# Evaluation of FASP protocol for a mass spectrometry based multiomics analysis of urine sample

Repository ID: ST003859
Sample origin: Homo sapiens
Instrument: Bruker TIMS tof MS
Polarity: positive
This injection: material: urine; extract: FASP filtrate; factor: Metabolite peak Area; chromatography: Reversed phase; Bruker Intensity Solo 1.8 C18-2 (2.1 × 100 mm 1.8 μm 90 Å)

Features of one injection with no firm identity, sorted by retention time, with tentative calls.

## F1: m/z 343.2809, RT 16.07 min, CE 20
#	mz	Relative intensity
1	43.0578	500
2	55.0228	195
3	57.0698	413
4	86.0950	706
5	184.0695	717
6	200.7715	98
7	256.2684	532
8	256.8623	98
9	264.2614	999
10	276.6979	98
Small ions: 86.0950 C5H12N+, 57.0698 C4H9+.

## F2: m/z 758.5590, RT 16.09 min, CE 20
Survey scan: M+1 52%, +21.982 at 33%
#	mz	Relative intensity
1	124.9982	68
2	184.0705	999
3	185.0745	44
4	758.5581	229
Likely the lipid PC 34:2 (C42H80NO8P, [M+H]+). This scan alone may not settle the call. Estimated probability 0.85.

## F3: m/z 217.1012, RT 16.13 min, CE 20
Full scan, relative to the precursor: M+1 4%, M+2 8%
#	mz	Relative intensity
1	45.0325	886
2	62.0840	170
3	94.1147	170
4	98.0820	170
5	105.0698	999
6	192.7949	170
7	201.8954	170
Candidate ion formulas, none certain: C9H17N2O2S+, score 0.14. Small ions: 45.0325 C2H5O+.

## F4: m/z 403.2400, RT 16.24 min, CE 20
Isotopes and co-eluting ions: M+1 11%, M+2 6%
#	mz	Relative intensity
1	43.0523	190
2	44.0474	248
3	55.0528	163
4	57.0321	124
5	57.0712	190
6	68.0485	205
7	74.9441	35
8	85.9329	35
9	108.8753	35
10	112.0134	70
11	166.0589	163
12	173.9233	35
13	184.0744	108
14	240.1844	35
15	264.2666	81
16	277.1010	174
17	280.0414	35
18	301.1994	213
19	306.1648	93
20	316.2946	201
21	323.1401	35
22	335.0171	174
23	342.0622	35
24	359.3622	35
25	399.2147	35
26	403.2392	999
Candidate ion formulas, none certain: C19H35N2O7+, score 0.09. Small ions: 57.0712 C4H9+, 44.0474 C2H6N+, 43.0523 C3H7+.

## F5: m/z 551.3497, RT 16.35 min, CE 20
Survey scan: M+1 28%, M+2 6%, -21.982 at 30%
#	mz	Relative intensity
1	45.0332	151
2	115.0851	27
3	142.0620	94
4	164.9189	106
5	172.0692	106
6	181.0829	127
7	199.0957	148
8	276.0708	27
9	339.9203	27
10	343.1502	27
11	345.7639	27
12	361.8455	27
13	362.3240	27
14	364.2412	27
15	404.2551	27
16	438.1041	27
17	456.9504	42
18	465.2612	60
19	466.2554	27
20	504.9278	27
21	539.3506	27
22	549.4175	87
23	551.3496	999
Small ions: 115.0851 C5H11N2O+, 45.0332 C2H5O+.

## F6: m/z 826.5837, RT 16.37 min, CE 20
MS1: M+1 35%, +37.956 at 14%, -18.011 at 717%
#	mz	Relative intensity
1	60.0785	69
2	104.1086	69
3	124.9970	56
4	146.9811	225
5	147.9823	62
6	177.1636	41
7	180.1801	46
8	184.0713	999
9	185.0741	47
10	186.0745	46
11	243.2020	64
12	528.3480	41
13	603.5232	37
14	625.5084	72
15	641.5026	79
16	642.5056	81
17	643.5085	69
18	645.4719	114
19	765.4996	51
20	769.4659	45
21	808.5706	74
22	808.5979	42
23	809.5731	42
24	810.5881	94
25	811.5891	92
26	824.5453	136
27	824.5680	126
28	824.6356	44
Best ion formula, uncertain: C46H85NO9P+. Estimated probability 0.66.

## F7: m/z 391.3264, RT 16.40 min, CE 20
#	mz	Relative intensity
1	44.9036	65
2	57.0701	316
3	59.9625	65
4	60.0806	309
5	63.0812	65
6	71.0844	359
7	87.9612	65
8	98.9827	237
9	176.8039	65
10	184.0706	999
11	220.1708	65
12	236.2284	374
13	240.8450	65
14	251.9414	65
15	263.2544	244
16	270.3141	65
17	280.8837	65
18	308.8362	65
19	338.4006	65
Small ions: 71.0844 C5H11+, 60.0806 C3H10N+, 57.0701 C4H9+. The spectrum may be mixed.

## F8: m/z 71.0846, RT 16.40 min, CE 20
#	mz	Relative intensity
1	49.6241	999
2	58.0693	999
Best ion formula, uncertain: C5H11+. Possibly formed in the source. Much of the strong signal is not assigned to this ion.
